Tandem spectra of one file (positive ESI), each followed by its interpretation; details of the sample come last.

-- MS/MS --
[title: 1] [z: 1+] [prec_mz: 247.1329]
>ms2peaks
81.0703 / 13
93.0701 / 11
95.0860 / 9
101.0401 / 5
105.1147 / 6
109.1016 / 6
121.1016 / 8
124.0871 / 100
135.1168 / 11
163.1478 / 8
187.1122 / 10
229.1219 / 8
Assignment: Ion formula probably C15H19O3+. RT = 6.9 min

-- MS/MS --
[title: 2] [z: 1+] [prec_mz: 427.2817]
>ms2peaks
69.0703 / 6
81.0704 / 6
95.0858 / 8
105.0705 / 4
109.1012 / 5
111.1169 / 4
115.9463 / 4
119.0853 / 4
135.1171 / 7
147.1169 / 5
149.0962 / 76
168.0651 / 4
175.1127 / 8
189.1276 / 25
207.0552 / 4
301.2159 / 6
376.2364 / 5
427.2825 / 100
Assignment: [M+Na]+ of C25H40O4; probably methyl (3alpha)-3-hydroxy-12-oxocholan-24-oate, COC(=O)CCC(C)C1CCC2C3CCC4CC(O)CCC4(C)C3CC(=O)C12C or a near isomer. Likely class: Steroids and steroid derivatives. This ion alone may not settle the call. (p = 0.85). RT = 6.5 min.
Annotated peaks: 69.0703 = C5H9+ | 81.0704 = C6H9+ | 95.0858 = C7H11+ | 105.0705 = C8H9+ | 109.1012 = C8H13+ | 111.1169 = C8H15+ | 119.0853 = C9H11+ | 135.1171 = C10H15+ | 147.1169 = C11H15+ | 149.0962 = C10H13O+ | 175.1127 = C12H15O+ | 189.1276 = C13H17O+ | 301.2159 = C20H29O2+ loss of C5H11NaO2 | 427.2825 = C25H40NaO4+ precursor

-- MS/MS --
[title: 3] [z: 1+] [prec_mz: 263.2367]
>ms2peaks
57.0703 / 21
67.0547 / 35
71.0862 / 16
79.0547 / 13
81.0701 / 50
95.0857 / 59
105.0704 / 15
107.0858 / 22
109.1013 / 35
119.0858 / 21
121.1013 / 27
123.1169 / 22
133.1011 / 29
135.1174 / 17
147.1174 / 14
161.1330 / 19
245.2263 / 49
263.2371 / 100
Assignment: Composition C18H31O+; not identified further. Likely class: Fatty Acyls. (p = 1.00). RT = 7.2 min.
Annotated peaks: 57.0703 = C4H9+ | 67.0547 = C5H7+ loss of C13H24O | 71.0862 = C5H11+ loss of C13H20O | 79.0547 = C6H7+ loss of C12H24O | 81.0701 = C6H9+ loss of C12H22O | 95.0857 = C7H11+ loss of C11H20O | 105.0704 = C8H9+ loss of C10H22O | 107.0858 = C8H11+ loss of C10H20O | 109.1013 = C8H13+ loss of C10H18O | 119.0858 = C9H11+ loss of C9H20O | 121.1013 = C9H13+ loss of C9H18O | 123.1169 = C9H15+ loss of C9H16O | 133.1011 = C10H13+ loss of C8H18O | 135.1174 = C10H15+ loss of C8H16O | 147.1174 = C11H15+ loss of C7H16O | 161.1330 = C12H17+ loss of C6H14O | 245.2263 = C18H29+ loss of H2O | 263.2371 = C18H31O+ precursor

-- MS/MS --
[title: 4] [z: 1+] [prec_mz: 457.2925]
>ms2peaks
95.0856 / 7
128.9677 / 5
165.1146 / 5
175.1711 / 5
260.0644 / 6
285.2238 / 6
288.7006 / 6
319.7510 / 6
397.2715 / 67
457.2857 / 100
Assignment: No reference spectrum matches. No formula scored well. Neutral losses: C2H4O2 to 397.2715. Small ions: 95.0856 C7H11+. RT = 6.6 min

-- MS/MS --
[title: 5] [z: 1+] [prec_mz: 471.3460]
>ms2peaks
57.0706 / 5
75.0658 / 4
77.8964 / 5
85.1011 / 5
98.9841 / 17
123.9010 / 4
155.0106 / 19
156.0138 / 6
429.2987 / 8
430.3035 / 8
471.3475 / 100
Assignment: Ion formula probably C28H48NaO4+. A better scan would help confirm this. (p = 0.77). RT = 6.7 min.
Annotated peaks: 57.0706 = C4H9+ | 85.1011 = C6H13+ | 429.2987 = C25H42NaO4+ loss of C3H6 | 471.3475 = C28H48NaO4+ precursor

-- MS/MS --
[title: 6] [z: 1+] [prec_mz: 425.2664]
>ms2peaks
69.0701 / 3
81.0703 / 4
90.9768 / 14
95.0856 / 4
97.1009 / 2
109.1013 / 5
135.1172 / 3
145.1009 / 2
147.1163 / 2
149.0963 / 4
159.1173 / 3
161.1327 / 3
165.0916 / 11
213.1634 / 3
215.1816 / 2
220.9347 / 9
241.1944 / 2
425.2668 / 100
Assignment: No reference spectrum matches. No formula scored well. Small ions: 165.0916 C10H13O2+, 161.1327 C12H17+, 159.1173 C12H15+, 149.0963 C10H13O+, 147.1163 C11H15+, 145.1009 C11H13+, 135.1172 C10H15+, 109.1013 C8H13+, 97.1009 C7H13+, 95.0856 C7H11+, 81.0703 C6H9+, 69.0701 C5H9+. RT = 6.5 min

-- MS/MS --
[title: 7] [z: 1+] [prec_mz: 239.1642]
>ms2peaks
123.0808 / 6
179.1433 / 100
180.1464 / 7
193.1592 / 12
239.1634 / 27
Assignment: [M+H]+ of C14H22O3; a weak lead is 3,4-Dimethyl-5-pentyl-2-furanpropanoic acid, CCCCCc1oc(CCC(=O)O)c(C)c1C or something close to it. (p = 0.56). RT = 6.2 min.
Ranked candidates for C14H22O3 [M+H]+: 3,4-Dimethyl-5-pentyl-2-furanpropanoic acid, CCCCCc1oc(CCC(=O)O)c(C)c1C: 43% | none of these: 57%
Annotated peaks: 123.0808 = C8H11O+ loss of C6H12O2 | 179.1433 = C12H19O+ loss of C2H4O2 | 193.1592 = C13H21O+ loss of CH2O2 | 239.1634 = C14H23O3+ precursor

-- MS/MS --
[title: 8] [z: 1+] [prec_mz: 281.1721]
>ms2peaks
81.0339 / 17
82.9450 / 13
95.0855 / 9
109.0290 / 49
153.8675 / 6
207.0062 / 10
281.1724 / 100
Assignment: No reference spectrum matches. Formula candidates: C14H24F3O2+ 0.08. Small ions: 95.0855 C7H11+, 81.0339 C5H5O+. RT = 6.5 min

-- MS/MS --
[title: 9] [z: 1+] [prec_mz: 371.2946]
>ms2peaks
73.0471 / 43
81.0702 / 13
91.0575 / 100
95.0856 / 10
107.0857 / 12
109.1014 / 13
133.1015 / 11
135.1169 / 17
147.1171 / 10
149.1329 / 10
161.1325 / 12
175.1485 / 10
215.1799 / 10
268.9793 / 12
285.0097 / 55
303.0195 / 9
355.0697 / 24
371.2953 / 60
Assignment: Composition C25H39O2+; not identified further. Some main peaks are unassigned, so the spectrum may be mixed. RT = 6.8 min

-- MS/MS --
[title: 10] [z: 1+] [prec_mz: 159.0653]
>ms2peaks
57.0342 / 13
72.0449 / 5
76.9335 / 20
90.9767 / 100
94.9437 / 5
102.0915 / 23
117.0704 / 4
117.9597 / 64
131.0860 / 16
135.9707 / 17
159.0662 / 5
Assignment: Ion formula probably C7H11O4+. Some main peaks are unassigned, so the spectrum may be mixed. RT = 6.3 min

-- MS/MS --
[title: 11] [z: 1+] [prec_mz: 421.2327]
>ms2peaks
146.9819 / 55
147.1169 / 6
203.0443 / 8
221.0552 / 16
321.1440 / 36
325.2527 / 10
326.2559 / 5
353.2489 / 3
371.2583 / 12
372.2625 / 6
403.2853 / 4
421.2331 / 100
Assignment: [M+Na]+ of C18H39O7P; probably Tri(butoxyethyl)phosphate, CCCCOCCOP(=O)(OCCOCCCC)OCCOCCCC or a near isomer. Likely class: Organic phosphoric acids and derivatives. (p = 0.71). RT = 6.6 min.
Ranked candidates for C18H39O7P [M+Na]+: Tri(butoxyethyl)phosphate, CCCCOCCOP(=O)(OCCOCCCC)OCCOCCCC: 47% | tris[2-(2-methylpropoxy)ethyl] phosphate, CC(C)COCCOP(=O)(OCCOCC(C)C)OCCOCC(C)C: 21% | tris[2-[(2-methylpropan-2-yl)oxy]ethyl] phosphate, CC(C)(C)OCCOP(=O)(OCCOC(C)(C)C)OCCOC(C)(C)C: 4% | none of these: 28%
Annotated peaks: 146.9819 = C2H5NaO4P+ | 147.1169 = C11H15+ | 203.0443 = C6H13NaO4P+ | 221.0552 = C6H15NaO5P+ | 321.1440 = C12H27NaO6P+ loss of C6H12O | 421.2331 = C18H39NaO7P+ precursor

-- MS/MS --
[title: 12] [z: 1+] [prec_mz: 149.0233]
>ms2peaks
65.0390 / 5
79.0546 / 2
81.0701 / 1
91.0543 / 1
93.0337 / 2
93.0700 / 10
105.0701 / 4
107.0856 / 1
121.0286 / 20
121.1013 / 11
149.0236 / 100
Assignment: Composition C8H5O3+; not identified further. RT = 6.8 min

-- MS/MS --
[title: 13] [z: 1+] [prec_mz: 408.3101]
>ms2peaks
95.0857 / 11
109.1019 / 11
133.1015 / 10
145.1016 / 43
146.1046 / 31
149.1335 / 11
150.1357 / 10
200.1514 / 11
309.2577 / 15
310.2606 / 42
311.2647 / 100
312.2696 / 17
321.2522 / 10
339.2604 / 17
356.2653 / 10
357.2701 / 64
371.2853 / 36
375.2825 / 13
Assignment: Ion formula probably C24H42NO4+. This ion alone may not settle the call. Some main peaks are unassigned, so the spectrum may be mixed. RT = 6.4 min

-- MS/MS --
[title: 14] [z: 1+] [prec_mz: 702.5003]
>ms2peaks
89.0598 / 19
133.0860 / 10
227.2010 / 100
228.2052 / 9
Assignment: [M+NH4]+ of C34H68O13; probably CCCCCCCCCCCC(=O)OCCOCCOCCOCCOCCOCCOCCOCCOCCOCCOCCO or a near isomer. Likely class: Fatty Acyls. (p = 0.74). RT = 6.7 min.
Ranked candidates for C34H68O13 [M+NH4]+: CCCCCCCCCCCC(=O)OCCOCCOCCOCCOCCOCCOCCOCCOCCOCCOCCO: 74% | none of these: 26%
Annotated peaks: 89.0598 = C4H9O2+ | 133.0860 = C6H13O3+ | 227.2010 = C14H27O2+

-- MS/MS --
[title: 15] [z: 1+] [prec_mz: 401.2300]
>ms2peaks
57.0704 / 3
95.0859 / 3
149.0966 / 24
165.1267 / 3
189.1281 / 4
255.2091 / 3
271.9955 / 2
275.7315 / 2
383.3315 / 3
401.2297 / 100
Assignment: Ion formula probably C22H34NaO5+. A better scan would help confirm this. (p = 0.80). RT = 6.4 min.
Annotated peaks: 57.0704 = C4H9+ | 95.0859 = C7H11+ | 149.0966 = C10H13O+ | 165.1267 = C11H17O+ | 189.1281 = C13H17O+ | 401.2297 = C22H34NaO5+ precursor

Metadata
Source: Rattus norvegicus
MS platform: Q Exactive
Preparation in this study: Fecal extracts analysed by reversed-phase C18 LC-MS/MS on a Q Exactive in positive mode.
Setting: chronic disruption of rhythms
Material: feces
Treatment: prebiotic diet
Project: ONR Primary - Rat - fecal
Accession: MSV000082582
